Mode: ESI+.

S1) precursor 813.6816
183.9910 100 C7H5O4P+•
208.0103 2
628.6482 8
672.7526 3
752.6724 2
753.6249 11 C44H86N2O5P+
754.6246 4
795.7736 20
Result: Ion formula probably C47H94N2O6P+. This scan alone may not settle the call. Confidence 0.72. Retention time: 3671 s.

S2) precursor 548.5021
97.1012 4
106.0039 3
107.0488 100 C7H7O+
149.0595 61 C9H9O2+
163.1113 12 C11H15O+
167.0699 6 C9H11O3+
219.1748 4 C15H23O+
310.3105 3
338.1501 2
513.9293 3
Result: [M+NH4]+ of C35H62O3; probably Irganox 1076, CCCCCCCCCCCCCCCCCCOC(=O)CCc1cc(C(C)(C)C)c(O)c(C(C)(C)C)c1 or a near isomer. Confidence 0.80. Retention time: 3732 s.
Candidates for C35H62O3 [M+NH4]+, with the chance of each: 0.80 Irganox 1076, CCCCCCCCCCCCCCCCCCOC(=O)CCc1cc(C(C)(C)C)c(O)c(C(C)(C)C)c1; 0.20 something else

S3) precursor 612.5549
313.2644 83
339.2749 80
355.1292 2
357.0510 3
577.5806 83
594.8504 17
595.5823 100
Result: Composition C37H74NO5+; not identified further. This scan alone may not settle the call. Much of the strong signal is not assigned to this ion. Retention time: 3677 s.

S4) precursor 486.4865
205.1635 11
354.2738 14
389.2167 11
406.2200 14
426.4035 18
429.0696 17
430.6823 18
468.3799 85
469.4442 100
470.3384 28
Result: Ion formula probably C30H64NO3+. This scan alone may not settle the call. Retention time: 3688 s.

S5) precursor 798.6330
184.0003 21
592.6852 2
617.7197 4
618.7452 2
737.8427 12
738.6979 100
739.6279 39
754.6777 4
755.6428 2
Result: Ion formula probably C46H89NO7P+. This scan alone may not settle the call. Much of the strong signal is not assigned to this ion. Retention time: 3722 s.

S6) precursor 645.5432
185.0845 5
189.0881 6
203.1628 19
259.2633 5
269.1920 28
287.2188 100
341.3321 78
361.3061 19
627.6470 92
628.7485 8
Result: Composition C41H73O5+; not identified further. This scan alone may not settle the call. Retention time: 3719 s.

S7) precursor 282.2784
95.0852 6 C7H11+
97.1009 10 C7H13+
111.1167 7 C8H15+
114.0912 7 C6H12NO+
128.1070 7 C7H14NO+
135.1169 8 C10H15+
149.1324 8 C11H17+
247.2421 30 C18H31+
265.2524 27 C18H33O+
282.2791 100 C18H36NO+ (precursor)
Result: Tentatively the lipid FA 18:1 amide (C18H35NO, [M+H]+). Confidence 0.61. Retention time: 3722 s.

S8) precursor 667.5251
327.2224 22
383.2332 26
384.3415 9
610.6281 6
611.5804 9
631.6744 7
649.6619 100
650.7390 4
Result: Composition C41H72NaO5+; not identified further. Another ion of the same compound would help confirm this. Retention time: 3718 s.

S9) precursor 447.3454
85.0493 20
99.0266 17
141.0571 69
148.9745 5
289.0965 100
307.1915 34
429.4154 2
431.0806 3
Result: Ion formula probably C28H47O4+. Much of the strong signal is not assigned to this ion. Retention time: 3751 s.

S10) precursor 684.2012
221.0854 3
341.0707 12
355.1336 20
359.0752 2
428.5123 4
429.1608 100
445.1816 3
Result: Reads as siloxane background ion. This scan alone may not settle the call. Confidence 0.93. Retention time: 3677 s.

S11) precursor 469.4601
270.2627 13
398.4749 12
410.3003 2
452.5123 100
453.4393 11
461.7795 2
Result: Ion formula probably C30H61O3+. Another ion of the same compound would help confirm this. Much of the strong signal is not assigned to this ion. Retention time: 3694 s.

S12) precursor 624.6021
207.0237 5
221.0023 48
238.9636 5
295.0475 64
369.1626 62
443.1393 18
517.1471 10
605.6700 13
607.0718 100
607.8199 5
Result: Reads as siloxane background ion. This scan alone may not settle the call. Confidence 0.93. Retention time: 3710 s.

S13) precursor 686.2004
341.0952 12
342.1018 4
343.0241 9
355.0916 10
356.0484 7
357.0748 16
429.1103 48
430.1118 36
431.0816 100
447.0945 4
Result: Reads as siloxane background ion. This scan alone may not settle the call. Confidence 0.93. Retention time: 3677 s.

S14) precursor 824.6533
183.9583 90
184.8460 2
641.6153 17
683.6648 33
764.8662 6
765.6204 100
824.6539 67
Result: Ion formula probably C48H91NO7P+. This scan alone may not settle the call. Retention time: 3674 s.

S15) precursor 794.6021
146.9817 100 C2H5NaO4P+
184.0732 44
264.2683 10 C18H34N+
265.2712 8
307.2991 27 C21H39O+
389.3044 8 C25H41O3+
589.5547 21 C39H73O3+
611.5374 20
735.5288 83 C41H77NaO7P+
794.6054 10 C44H86NNaO7P+ (precursor)
Result: Tentatively the lipid PC O-36:2 (C44H86NO7P, [M+Na]+). Confidence 0.66. Retention time: 3688 s.

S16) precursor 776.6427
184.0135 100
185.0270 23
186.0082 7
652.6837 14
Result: Ion formula probably C44H89NO7P+. What was isolated is the M+2 isotope of that ion. Confidence 0.55. Retention time: 3759 s.

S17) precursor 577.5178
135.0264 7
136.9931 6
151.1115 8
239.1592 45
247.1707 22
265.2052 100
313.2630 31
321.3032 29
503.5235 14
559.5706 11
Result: Ion formula probably C37H69O4+. This scan alone may not settle the call. Retention time: 3679 s.

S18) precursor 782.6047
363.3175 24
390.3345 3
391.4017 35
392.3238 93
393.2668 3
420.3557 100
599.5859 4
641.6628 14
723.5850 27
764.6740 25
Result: Composition C45H85NO7P+; not identified further. This scan alone may not settle the call. Retention time: 3748 s.

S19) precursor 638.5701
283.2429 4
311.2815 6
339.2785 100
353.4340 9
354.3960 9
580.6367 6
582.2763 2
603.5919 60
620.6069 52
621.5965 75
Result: Ion formula probably C39H76NO5+. Much of the strong signal is not assigned to this ion. Retention time: 3698 s.

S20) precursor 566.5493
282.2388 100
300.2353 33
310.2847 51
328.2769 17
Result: Composition C36H72NO3+; not identified further. This scan alone may not settle the call. Much of the strong signal is not assigned to this ion. Retention time: 3709 s.

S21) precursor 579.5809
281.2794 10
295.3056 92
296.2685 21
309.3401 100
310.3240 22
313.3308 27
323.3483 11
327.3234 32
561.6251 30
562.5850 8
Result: Composition C37H75N2O2+; not identified further. This scan alone may not settle the call. Retention time: 3712 s.

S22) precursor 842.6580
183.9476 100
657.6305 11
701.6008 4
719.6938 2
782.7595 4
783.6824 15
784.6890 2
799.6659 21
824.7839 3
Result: Ion formula probably C48H93NO8P+. This scan alone may not settle the call. Much of the strong signal is not assigned to this ion. Retention time: 3757 s.

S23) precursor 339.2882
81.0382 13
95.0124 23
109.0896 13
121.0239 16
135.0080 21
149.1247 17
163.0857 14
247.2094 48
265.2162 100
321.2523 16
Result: Ion formula probably C21H39O3+. Retention time: 3693 s.

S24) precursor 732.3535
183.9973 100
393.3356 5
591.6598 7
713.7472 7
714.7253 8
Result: Ranked ion formulas (unconfirmed): C36H55NNaO13+, score 0.13. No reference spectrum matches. Retention time: 3733 s.

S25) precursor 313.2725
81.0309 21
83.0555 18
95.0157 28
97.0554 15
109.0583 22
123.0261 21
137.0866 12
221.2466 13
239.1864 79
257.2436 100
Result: Ion formula probably C19H37O3+. This scan alone may not settle the call. Retention time: 3669 s.

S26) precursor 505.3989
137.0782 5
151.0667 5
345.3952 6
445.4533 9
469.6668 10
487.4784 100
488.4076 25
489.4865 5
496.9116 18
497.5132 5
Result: Ion formula probably C30H53N2O4+. This scan alone may not settle the call. Retention time: 3727 s.

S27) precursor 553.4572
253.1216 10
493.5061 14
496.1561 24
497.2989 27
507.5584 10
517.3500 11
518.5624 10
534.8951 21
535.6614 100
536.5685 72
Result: Ion formula probably C35H62NaO3+. Another ion of the same compound would help confirm this. Retention time: 3745 s.

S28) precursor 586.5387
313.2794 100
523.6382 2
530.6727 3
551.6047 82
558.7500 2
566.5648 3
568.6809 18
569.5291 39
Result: Composition C35H72NO5+; not identified further. This scan alone may not settle the call. Much of the strong signal is not assigned to this ion. Retention time: 3665 s.

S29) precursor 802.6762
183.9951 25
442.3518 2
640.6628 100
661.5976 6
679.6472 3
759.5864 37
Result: Ion formula probably C46H92NO9+. This scan alone may not settle the call. Retention time: 3690 s.

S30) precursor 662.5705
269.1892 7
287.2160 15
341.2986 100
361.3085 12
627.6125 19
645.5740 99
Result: Ion formula probably C41H76NO5+. Much of the strong signal is not assigned to this ion. Retention time: 3708 s.

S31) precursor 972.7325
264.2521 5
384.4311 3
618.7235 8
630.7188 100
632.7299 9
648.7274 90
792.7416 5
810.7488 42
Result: Composition C54H102NO13+; not identified further. This scan alone may not settle the call. Retention time: 3703 s.

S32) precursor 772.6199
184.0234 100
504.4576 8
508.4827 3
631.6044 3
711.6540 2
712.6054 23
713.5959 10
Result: Ion formula probably C44H87NO7P+. Retention time: 3736 s.

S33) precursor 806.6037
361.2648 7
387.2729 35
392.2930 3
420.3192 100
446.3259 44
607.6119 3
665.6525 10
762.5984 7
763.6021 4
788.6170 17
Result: Composition C47H85NO7P+; not identified further. This scan alone may not settle the call. Retention time: 3715 s.

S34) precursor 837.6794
146.9817 23 C2H5NaO4P+
184.0732 3
632.6336 8 C42H82NO2+
653.5967 2
654.6142 100 C42H81NNaO2+
778.6068 46 C44H86NNaO6P+
837.6803 4 C47H95N2NaO6P+ (precursor)
Result: Probably SM 42:1;O2, C47H95N2O6P, as [M+Na]+. Confidence 0.83. Retention time: 3741 s.

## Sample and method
Species: Homo sapiens
Instrument: LTQ Orbitrap Velos
This injection: treatment: MERS-CoV delta16 mutant infection; material: Calu-3 2B4 cells; time: 7 hours; method: lipidomics, positive mode
Study: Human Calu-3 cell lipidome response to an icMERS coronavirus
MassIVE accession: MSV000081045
